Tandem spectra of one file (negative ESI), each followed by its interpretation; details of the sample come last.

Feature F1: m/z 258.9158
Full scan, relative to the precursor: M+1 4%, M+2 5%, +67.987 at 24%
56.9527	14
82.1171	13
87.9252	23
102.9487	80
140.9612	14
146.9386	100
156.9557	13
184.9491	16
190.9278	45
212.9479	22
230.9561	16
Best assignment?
Likely inorganic or metal-containing ion. Retention time: 667 s. Energy setting: 57.

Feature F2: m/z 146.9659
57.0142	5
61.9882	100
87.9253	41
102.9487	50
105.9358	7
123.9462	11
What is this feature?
Likely inorganic or metal-containing ion. The spectrum may be mixed. Retention time: 667 s. Energy setting: 57.

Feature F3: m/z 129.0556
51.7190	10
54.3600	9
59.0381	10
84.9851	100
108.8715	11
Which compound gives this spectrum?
The ion is C6H9O3-. Much of the strong signal is not assigned to this ion. Retention time: 670 s. Energy setting: 57.

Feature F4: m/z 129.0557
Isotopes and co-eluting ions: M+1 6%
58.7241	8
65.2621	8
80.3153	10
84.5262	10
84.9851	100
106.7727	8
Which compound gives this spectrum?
The ion is C6H9O3-. A better scan would help confirm this. Much of the strong signal is not assigned to this ion. Retention time: 676 s. Energy setting: 57.

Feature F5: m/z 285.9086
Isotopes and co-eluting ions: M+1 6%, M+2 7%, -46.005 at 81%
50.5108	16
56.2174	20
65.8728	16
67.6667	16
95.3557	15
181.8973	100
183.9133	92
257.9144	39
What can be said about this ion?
Likely inorganic or metal-containing ion. A better scan would help confirm this. Retention time: 681 s. Energy setting: 57.

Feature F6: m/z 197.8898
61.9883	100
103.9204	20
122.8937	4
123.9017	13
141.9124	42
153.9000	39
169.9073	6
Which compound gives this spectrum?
Likely inorganic or metal-containing ion. Retention time: 683 s. Energy setting: 57.

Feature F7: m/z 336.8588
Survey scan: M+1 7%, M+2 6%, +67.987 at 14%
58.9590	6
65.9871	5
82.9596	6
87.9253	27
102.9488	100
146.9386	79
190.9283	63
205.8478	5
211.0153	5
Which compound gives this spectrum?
Likely inorganic or metal-containing ion. Retention time: 684 s. Energy setting: 57.

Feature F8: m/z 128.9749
84.9852	100	C4H2Cl- (CO2 lost)
85.9401	5
93.0404	4
98.9837	4
128.9753	10	C5H2ClO2- precursor
What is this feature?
Tentative composition C5H2ClO2-. The spectrum may be mixed. Retention time: 695 s. Energy setting: 57.

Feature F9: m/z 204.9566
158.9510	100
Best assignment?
Likely inorganic or metal-containing ion. Retention time: 698 s. Energy setting: 57.

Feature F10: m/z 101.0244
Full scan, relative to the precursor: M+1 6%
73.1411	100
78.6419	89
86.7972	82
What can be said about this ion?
The ion is C4H5O3-. A better scan would help confirm this. Much of the strong signal is not assigned to this ion. Retention time: 700 s. Energy setting: 57.

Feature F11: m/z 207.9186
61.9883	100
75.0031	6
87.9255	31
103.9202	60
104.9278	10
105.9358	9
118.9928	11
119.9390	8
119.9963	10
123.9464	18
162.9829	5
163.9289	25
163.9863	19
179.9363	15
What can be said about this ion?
Likely inorganic or metal-containing ion. The spectrum may be mixed. Retention time: 702 s. Energy setting: 57.

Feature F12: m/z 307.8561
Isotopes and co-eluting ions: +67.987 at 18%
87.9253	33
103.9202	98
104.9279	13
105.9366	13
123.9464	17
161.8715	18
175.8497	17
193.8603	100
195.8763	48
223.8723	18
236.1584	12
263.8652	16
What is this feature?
Likely inorganic or metal-containing ion. Retention time: 706 s. Energy setting: 57.

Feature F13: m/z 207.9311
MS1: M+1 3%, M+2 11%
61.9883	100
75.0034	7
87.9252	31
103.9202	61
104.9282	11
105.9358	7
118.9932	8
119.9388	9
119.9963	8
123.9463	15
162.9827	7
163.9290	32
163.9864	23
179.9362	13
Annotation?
Likely inorganic or metal-containing ion. Retention time: 709 s. Energy setting: 57.

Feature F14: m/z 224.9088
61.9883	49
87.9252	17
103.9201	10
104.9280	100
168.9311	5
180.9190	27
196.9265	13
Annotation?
Likely inorganic or metal-containing ion. Retention time: 713 s. Energy setting: 57.

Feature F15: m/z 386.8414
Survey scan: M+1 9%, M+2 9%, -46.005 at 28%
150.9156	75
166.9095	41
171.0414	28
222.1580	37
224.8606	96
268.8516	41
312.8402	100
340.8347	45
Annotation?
Likely inorganic or metal-containing ion. Retention time: 716 s. Energy setting: 57.

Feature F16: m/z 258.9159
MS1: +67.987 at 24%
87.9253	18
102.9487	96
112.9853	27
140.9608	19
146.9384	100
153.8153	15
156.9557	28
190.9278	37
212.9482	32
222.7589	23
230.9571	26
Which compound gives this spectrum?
Likely inorganic or metal-containing ion. Retention time: 718 s. Energy setting: 57.

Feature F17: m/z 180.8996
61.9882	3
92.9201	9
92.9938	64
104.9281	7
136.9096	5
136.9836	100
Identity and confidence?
Likely inorganic or metal-containing ion. The spectrum may be mixed. Retention time: 719 s. Energy setting: 57.

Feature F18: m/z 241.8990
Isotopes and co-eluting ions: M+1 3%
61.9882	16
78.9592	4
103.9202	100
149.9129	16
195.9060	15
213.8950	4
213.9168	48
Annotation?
Likely inorganic or metal-containing ion. Retention time: 719 s. Energy setting: 57.

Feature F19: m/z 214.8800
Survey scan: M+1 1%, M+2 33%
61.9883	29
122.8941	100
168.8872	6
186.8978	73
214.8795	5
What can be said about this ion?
Likely inorganic or metal-containing ion. Retention time: 720 s. Energy setting: 57.

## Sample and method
Acquired on: Thermo Q Exactive HF hybrid Orbitrap
Study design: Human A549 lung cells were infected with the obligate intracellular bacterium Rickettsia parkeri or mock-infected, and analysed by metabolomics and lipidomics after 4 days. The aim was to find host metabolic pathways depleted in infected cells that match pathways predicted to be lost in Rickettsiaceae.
Run type: blank
Data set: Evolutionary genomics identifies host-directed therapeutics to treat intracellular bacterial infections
